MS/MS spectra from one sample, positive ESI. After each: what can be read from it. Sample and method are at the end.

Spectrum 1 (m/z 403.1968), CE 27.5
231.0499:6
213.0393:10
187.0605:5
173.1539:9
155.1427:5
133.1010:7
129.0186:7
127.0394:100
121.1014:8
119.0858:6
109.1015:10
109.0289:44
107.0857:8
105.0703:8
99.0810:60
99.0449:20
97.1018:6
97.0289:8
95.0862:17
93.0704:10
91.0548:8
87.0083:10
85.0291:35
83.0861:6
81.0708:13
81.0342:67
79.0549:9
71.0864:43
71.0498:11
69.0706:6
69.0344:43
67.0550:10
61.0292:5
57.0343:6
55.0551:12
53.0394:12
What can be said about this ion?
C19H31O9+; most likely C19H30O9 as [M+H]+. No structure assigned.
Fragment ions: 231.0499 C9H11O7+ | 213.0393 C9H9O6+ | 187.0605 C8H11O5+ | 173.1539 C10H21O2+ | 155.1427 C10H19O+ | 133.1010 C10H13+ | 129.0186 C5H5O4+ | 127.0394 C6H7O3+ | 121.1014 C9H13+ | 119.0858 C9H11+ | 109.1015 C8H13+ | 109.0289 C6H5O2+ | 107.0857 C8H11+ | 105.0703 C8H9+ | 99.0810 C6H11O+ | 99.0449 C5H7O2+ | 97.1018 C7H13+ | 97.0289 C5H5O2+ | 95.0862 C7H11+ | 93.0704 C7H9+ | 91.0548 C7H7+ | 87.0083 C3H3O3+ | 85.0291 C4H5O2+ | 83.0861 C6H11+ | 81.0708 C6H9+ | 81.0342 C5H5O+ | 79.0549 C6H7+ | 71.0864 C5H11+ | 71.0498 C4H7O+ | 69.0706 C5H9+ | 69.0344 C4H5O+ | 67.0550 C5H7+ | 61.0292 C2H5O2+ | 57.0343 C3H5O+ | 55.0551 C4H7+ | 53.0394 C4H5+

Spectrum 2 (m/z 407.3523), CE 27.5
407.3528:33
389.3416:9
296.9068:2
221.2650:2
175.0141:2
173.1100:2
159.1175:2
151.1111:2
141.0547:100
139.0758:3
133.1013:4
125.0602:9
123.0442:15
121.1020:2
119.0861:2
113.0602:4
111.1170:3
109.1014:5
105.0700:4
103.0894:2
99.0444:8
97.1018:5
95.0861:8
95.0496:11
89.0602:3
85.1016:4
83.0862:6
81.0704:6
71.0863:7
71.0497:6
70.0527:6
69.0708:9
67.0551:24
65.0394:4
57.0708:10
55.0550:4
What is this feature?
C26H47O3+; most likely C26H46O3 as [M+H]+. No structure assigned.
Candidates for C26H46O3 [M+H]+, with the chance of each: 2-heptadecyl-4-hydroxy-2,3,4,6,7,8-hexahydrochromen-5-one, CCCCCCCCCCCCCCCCCC1CC(O)C2=C(CCCC2=O)O1 11% | CC(C)CCCC(C)CCCC(C)CCCC1(C)CCC2=C(CCC(O)C2=O)O1 (in silico) 7% | 3-henicos-1-enyloxane-2,6-dione, CCCCCCCCCCCCCCCCCCCC=CC1CCC(=O)OC1=O 3% | none of these 79%
Fragment ions: 407.3528 precursor | 389.3416 C26H45O2+ | 141.0547 C7H9O3+ | 125.0602 C7H9O2+ | 123.0442 C7H7O2+ | 113.0602 C6H9O2+ | 109.1014 C8H13+ | 99.0444 C5H7O2+ | 97.1018 C7H13+ | 95.0861 C7H11+ | 95.0496 C6H7O+ | 83.0862 C6H11+ | 81.0704 C6H9+ | 71.0863 C5H11+ | 71.0497 C4H7O+ | 69.0708 C5H9+ | 67.0551 C5H7+ | 65.0394 C5H5+ | 57.0708 C4H9+

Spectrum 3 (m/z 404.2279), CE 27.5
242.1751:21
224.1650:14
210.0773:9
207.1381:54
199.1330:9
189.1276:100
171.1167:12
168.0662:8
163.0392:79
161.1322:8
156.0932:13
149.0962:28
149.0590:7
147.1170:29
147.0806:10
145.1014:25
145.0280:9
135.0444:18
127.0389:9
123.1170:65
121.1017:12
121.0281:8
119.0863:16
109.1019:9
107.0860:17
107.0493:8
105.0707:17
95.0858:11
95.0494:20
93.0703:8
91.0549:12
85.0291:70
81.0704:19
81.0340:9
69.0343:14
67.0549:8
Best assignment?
Tentative composition C19H34NO8+.
Fragment ions: 242.1751 C13H24NO3+ | 224.1650 C13H22NO2+ | 210.0773 C10H12NO4+ | 207.1381 C13H19O2+ | 199.1330 C11H19O3+ | 189.1276 C13H17O+ | 171.1167 C13H15+ | 168.0662 C8H10NO3+ | 163.0392 C9H7O3+ | 161.1322 C12H17+ | 156.0932 C12H12+• | 149.0962 C10H13O+ | 147.1170 C11H15+ | 147.0806 C10H11O+ | 145.1014 C11H13+ | 145.0280 C9H5O2+ | 135.0444 C8H7O2+ | 127.0389 C6H7O3+ | 123.1170 C9H15+ | 121.1017 C9H13+ | 121.0281 C7H5O2+ | 119.0863 C9H11+ | 109.1019 C8H13+ | 107.0860 C8H11+ | 107.0493 C7H7O+ | 105.0707 C8H9+ | 95.0858 C7H11+ | 95.0494 C6H7O+ | 93.0703 C7H9+ | 91.0549 C7H7+ | 85.0291 C4H5O2+ | 81.0704 C6H9+ | 81.0340 C5H5O+ | 69.0343 C4H5O+ | 67.0549 C5H7+

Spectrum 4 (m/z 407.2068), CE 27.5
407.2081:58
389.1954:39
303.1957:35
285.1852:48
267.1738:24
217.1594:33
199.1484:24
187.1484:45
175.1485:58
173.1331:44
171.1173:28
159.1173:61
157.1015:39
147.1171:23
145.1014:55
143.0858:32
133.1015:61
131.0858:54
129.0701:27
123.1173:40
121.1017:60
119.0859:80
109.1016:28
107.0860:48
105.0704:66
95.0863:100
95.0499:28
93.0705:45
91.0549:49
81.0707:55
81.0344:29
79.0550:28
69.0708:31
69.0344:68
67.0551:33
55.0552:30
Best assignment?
C22H31O7+; most likely C22H30O7 as [M+H]+. No structure assigned.
Fragment ions: 407.2081 precursor | 303.1957 C19H27O3+ | 285.1852 C19H25O2+ | 217.1594 C15H21O+ | 199.1484 C15H19+ | 187.1484 C14H19+ | 175.1485 C13H19+ | 173.1331 C13H17+ | 171.1173 C13H15+ | 159.1173 C12H15+ | 157.1015 C12H13+ | 147.1171 C11H15+ | 145.1014 C11H13+ | 143.0858 C11H11+ | 133.1015 C10H13+ | 131.0858 C10H11+ | 129.0701 C10H9+ | 123.1173 C9H15+ | 121.1017 C9H13+ | 119.0859 C9H11+ | 109.1016 C8H13+ | 107.0860 C8H11+ | 105.0704 C8H9+ | 95.0863 C7H11+ | 95.0499 C6H7O+ | 93.0705 C7H9+ | 91.0549 C7H7+ | 81.0707 C6H9+ | 81.0344 C5H5O+ | 79.0550 C6H7+ | 69.0708 C5H9+ | 69.0344 C4H5O+ | 67.0551 C5H7+ | 55.0552 C4H7+

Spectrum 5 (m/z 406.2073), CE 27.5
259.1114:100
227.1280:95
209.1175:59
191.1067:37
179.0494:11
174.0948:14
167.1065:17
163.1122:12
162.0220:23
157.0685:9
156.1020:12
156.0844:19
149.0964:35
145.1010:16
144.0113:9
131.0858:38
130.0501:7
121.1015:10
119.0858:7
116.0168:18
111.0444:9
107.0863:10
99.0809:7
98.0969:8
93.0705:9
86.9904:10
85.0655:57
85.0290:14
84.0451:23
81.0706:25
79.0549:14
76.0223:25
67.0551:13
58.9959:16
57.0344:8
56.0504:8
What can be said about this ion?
The ion is C18H32NO9+.
Fragment ions: 227.1280 C12H19O4+ | 209.1175 C12H17O3+ | 191.1067 C12H15O2+ | 179.0494 C13H7O+ | 167.1065 C10H15O2+ | 163.1122 C11H15O+ | 156.1020 C8H14NO2+ | 149.0964 C10H13O+ | 145.1010 C11H13+ | 131.0858 C10H11+ | 121.1015 C9H13+ | 119.0858 C9H11+ | 111.0444 C6H7O2+ | 107.0863 C8H11+ | 99.0809 C6H11O+ | 93.0705 C7H9+ | 85.0655 C5H9O+ | 85.0290 C4H5O2+ | 81.0706 C6H9+ | 79.0549 C6H7+ | 67.0551 C5H7+ | 57.0344 C3H5O+

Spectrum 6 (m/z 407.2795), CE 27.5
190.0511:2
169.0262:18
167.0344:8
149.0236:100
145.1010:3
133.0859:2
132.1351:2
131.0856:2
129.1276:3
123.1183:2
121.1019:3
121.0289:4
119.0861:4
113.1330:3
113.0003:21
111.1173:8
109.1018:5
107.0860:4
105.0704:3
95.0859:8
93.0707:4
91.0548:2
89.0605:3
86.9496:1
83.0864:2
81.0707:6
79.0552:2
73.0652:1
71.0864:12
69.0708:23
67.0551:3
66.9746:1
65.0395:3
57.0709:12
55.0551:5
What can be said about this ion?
C24H39O5+; most likely C24H38O5 as [M+H]+. No structure assigned.
Fragment ions: 167.0344 C8H7O4+ | 149.0236 C8H5O3+ | 121.0289 C7H5O2+ | 111.1173 C8H15+ | 109.1018 C8H13+ | 107.0860 C8H11+ | 95.0859 C7H11+ | 93.0707 C7H9+ | 81.0707 C6H9+ | 71.0864 C5H11+ | 69.0708 C5H9+ | 57.0709 C4H9+ | 55.0551 C4H7+

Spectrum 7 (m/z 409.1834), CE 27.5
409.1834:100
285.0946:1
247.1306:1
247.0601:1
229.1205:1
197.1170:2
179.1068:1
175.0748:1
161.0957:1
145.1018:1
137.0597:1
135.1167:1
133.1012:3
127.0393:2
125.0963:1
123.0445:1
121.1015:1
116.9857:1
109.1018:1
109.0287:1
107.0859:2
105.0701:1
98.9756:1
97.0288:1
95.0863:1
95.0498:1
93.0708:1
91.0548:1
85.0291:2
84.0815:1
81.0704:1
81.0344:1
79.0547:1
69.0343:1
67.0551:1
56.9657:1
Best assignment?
Neutral losses: C6H10O5 to 247.1306, C6H12O6 to 229.1205. Fragments with one fitting formula: 145.1018 C11H13+, 133.1012 C10H13+, 127.0393 C6H7O3+, 125.0963 C8H13O+, 123.0445 C7H7O2+, 121.1015 C9H13+, 109.1018 C8H13+, 109.0287 C6H5O2+, 107.0859 C8H11+, 105.0701 C8H9+, 97.0288 C5H5O2+, 95.0498 C6H7O+, 91.0548 C7H7+, 85.0291 C4H5O2+, 84.0815 C5H10N+, 81.0704 C6H9+, 79.0547 C6H7+. Commonly read as 91.0548 (benzyl or tropylium), 84.0815 (lysine or pipecolate immonium), though other structures fit.

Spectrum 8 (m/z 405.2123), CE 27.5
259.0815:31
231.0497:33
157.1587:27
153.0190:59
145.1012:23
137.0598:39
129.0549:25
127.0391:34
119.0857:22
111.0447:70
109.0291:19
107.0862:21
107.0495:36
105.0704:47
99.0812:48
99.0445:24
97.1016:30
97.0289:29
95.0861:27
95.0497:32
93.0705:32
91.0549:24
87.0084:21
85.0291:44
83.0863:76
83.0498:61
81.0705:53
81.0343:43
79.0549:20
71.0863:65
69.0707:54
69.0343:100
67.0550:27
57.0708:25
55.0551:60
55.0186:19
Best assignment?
C19H33O9+; most likely C19H32O9 as [M+H]+. No structure assigned.
Fragment ions: 259.0815 C11H15O7+ | 231.0497 C9H11O7+ | 157.1587 C10H21O+ | 153.0190 C7H5O4+ | 145.1012 C11H13+ | 137.0598 C8H9O2+ | 129.0549 C6H9O3+ | 127.0391 C6H7O3+ | 119.0857 C9H11+ | 111.0447 C6H7O2+ | 109.0291 C6H5O2+ | 107.0862 C8H11+ | 107.0495 C7H7O+ | 105.0704 C8H9+ | 99.0812 C6H11O+ | 99.0445 C5H7O2+ | 97.1016 C7H13+ | 97.0289 C5H5O2+ | 95.0861 C7H11+ | 95.0497 C6H7O+ | 93.0705 C7H9+ | 91.0549 C7H7+ | 87.0084 C3H3O3+ | 85.0291 C4H5O2+ | 83.0863 C6H11+ | 83.0498 C5H7O+ | 81.0705 C6H9+ | 81.0343 C5H5O+ | 79.0549 C6H7+ | 71.0863 C5H11+ | 69.0707 C5H9+ | 69.0343 C4H5O+ | 67.0550 C5H7+ | 57.0708 C4H9+ | 55.0551 C4H7+ | 55.0186 C3H3O+

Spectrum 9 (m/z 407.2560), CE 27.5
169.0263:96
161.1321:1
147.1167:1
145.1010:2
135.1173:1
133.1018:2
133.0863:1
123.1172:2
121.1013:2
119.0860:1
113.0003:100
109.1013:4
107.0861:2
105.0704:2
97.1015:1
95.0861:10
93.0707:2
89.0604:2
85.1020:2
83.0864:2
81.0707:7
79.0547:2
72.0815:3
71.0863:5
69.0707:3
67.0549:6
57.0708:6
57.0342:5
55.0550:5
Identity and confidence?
C20H40O6P+; most likely C20H39O6P as [M+H]+. No structure assigned. Likely class: Glycerophospholipids.
Candidates, with the chance of each: CCCCCCCCCCCCCCCC(=O)OCC1COP(=O)(OC)O1 as [M+H]+ (in silico) 16% | CCCCCCCCCCCCCCCC(=O)OCC(O)COP(=O)(O)OC as [M+H-H2O]+ 9% | none of these 75%
Fragment ions: 169.0263 C4H10O5P+ | 113.0003 CH6O4P+ | 95.0861 C7H11+ | 81.0707 C6H9+ | 71.0863 C5H11+ | 67.0549 C5H7+ | 57.0708 C4H9+ | 57.0342 C3H5O+ | 55.0550 C4H7+

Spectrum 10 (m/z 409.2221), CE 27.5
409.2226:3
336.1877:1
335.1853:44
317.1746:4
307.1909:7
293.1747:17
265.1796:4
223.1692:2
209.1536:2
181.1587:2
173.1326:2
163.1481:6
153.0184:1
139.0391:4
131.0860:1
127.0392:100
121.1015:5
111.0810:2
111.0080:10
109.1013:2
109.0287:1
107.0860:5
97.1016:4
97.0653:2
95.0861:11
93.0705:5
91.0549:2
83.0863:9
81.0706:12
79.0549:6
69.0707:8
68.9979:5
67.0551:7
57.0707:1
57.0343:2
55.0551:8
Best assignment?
Tentative composition C22H33O7+.
Fragment ions: 409.2226 precursor | 307.1909 C18H27O4+ | 293.1747 C17H25O4+ | 163.1481 C12H19+ | 127.0392 C6H7O3+ | 121.1015 C9H13+ | 111.0080 C5H3O3+ | 107.0860 C8H11+ | 97.1016 C7H13+ | 95.0861 C7H11+ | 93.0705 C7H9+ | 83.0863 C6H11+ | 81.0706 C6H9+ | 79.0549 C6H7+ | 69.0707 C5H9+ | 68.9979 C3HO2+ | 67.0551 C5H7+ | 55.0551 C4H7+

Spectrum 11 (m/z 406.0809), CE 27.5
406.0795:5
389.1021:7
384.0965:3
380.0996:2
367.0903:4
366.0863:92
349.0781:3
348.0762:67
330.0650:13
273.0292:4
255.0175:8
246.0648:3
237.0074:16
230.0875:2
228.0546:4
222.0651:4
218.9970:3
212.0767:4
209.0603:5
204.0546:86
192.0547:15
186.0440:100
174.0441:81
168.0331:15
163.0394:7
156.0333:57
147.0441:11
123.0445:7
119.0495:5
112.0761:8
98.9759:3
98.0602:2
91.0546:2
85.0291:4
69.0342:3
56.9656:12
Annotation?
Fragments with one fitting formula: 123.0445 C7H7O2+, 112.0761 C6H10NO+.

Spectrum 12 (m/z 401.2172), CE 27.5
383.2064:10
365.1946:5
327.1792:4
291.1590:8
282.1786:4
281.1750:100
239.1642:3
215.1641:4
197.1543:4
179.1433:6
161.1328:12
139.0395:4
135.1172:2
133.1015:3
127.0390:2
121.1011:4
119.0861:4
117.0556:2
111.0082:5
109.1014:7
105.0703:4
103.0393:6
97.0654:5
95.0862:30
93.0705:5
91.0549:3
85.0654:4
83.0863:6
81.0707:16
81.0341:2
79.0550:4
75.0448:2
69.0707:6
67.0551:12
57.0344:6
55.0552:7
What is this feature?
Tentative composition C20H33O8+.
Fragment ions: 291.1590 C17H23O4+ | 281.1750 C16H25O4+ | 215.1641 C12H23O3+ | 179.1433 C12H19O+ | 161.1328 C12H17+ | 139.0395 C7H7O3+ | 119.0861 C9H11+ | 111.0082 C5H3O3+ | 109.1014 C8H13+ | 105.0703 C8H9+ | 103.0393 C4H7O3+ | 97.0654 C6H9O+ | 95.0862 C7H11+ | 93.0705 C7H9+ | 83.0863 C6H11+ | 81.0707 C6H9+ | 79.0550 C6H7+ | 69.0707 C5H9+ | 67.0551 C5H7+ | 57.0344 C3H5O+ | 55.0552 C4H7+

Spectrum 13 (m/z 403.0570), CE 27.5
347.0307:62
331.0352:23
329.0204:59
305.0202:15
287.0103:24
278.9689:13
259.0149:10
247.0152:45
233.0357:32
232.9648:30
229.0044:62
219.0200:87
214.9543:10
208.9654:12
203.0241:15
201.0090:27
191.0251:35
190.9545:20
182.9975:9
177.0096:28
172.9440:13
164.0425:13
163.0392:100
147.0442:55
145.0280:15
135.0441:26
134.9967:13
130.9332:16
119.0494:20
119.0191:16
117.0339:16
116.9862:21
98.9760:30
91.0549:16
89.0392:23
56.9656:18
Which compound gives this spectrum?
Fragments with one fitting formula: 91.0549 C7H7+, 89.0392 C7H5+. Commonly read as 91.0549 (benzyl or tropylium), though other structures fit.

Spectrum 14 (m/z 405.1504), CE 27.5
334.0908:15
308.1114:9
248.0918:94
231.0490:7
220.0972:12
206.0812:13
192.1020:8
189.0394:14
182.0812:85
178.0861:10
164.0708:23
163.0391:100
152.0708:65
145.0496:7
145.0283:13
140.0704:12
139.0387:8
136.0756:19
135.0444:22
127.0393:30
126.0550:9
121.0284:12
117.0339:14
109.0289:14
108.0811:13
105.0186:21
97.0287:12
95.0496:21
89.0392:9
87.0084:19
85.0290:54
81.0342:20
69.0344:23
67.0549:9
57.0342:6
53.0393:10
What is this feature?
Tentative composition C16H25N2O10+.
Fragment ions: 334.0908 C13H18O10+• | 248.0918 C13H14NO4+ | 220.0972 C12H14NO3+ | 206.0812 C11H12NO3+ | 192.1020 C11H14NO2+ | 189.0394 C7H9O6+ | 182.0812 C9H12NO3+ | 178.0861 C10H12NO2+ | 164.0708 C9H10NO2+ | 163.0391 C9H7O3+ | 152.0708 C8H10NO2+ | 145.0496 C6H9O4+ | 145.0283 C9H5O2+ | 140.0704 C7H10NO2+ | 139.0387 C7H7O3+ | 136.0756 C8H10NO+ | 135.0444 C8H7O2+ | 127.0393 C6H7O3+ | 126.0550 C6H8NO2+ | 121.0284 C7H5O2+ | 117.0339 C8H5O+ | 109.0289 C6H5O2+ | 108.0811 C7H10N+ | 105.0186 C3H5O4+ | 97.0287 C5H5O2+ | 95.0496 C6H7O+ | 89.0392 C7H5+ | 87.0084 C3H3O3+ | 85.0290 C4H5O2+ | 81.0342 C5H5O+ | 69.0344 C4H5O+ | 67.0549 C5H7+ | 57.0342 C3H5O+ | 53.0393 C4H5+

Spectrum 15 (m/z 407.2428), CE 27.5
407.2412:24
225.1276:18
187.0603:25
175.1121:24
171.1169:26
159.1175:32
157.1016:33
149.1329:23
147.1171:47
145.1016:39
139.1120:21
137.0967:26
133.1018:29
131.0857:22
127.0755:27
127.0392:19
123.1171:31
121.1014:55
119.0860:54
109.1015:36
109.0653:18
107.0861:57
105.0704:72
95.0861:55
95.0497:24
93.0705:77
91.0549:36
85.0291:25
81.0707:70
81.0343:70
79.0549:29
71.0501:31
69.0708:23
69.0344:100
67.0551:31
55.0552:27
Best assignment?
Fragments with one fitting formula: 171.1169 C13H15+, 159.1175 C12H15+, 157.1016 C12H13+, 149.1329 C11H17+, 147.1171 C11H15+, 145.1016 C11H13+, 139.1120 C9H15O+, 137.0967 C9H13O+, 133.1018 C10H13+, 131.0857 C10H11+, 127.0755 C7H11O2+, 127.0392 C6H7O3+, 123.1171 C9H15+, 121.1014 C9H13+, 119.0860 C9H11+, 109.1015 C8H13+, 109.0653 C7H9O+, 107.0861 C8H11+, 105.0704 C8H9+, 95.0861 C7H11+, 95.0497 C6H7O+, 93.0705 C7H9+, 91.0549 C7H7+, 85.0291 C4H5O2+, 79.0549 C6H7+. Commonly read as 91.0549 (benzyl or tropylium), though other structures fit.

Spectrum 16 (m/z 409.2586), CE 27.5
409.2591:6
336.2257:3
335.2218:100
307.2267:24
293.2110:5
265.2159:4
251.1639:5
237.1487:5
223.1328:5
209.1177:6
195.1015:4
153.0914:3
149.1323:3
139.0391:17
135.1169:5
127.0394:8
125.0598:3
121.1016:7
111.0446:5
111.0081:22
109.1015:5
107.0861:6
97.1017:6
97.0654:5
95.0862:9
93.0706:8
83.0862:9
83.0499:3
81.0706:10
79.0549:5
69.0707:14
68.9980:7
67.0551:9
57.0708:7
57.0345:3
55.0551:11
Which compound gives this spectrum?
Tentative composition C23H37O6+.
Fragment ions: 409.2591 precursor | 335.2218 C20H31O4+ | 237.1487 C14H21O3+ | 223.1328 C13H19O3+ | 209.1177 C12H17O3+ | 139.0391 C7H7O3+ | 135.1169 C10H15+ | 127.0394 C6H7O3+ | 121.1016 C9H13+ | 111.0446 C6H7O2+ | 111.0081 C5H3O3+ | 109.1015 C8H13+ | 107.0861 C8H11+ | 97.1017 C7H13+ | 97.0654 C6H9O+ | 95.0862 C7H11+ | 93.0706 C7H9+ | 83.0862 C6H11+ | 81.0706 C6H9+ | 79.0549 C6H7+ | 69.0707 C5H9+ | 68.9980 C3HO2+ | 67.0551 C5H7+ | 57.0708 C4H9+ | 55.0551 C4H7+

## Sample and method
Source given for the study: Nephrolepis auriculata
Acquired on: Q Exactive
Title: Reference metabolome of Nephrolepis auriculata, several tissues, redundant spectra removed
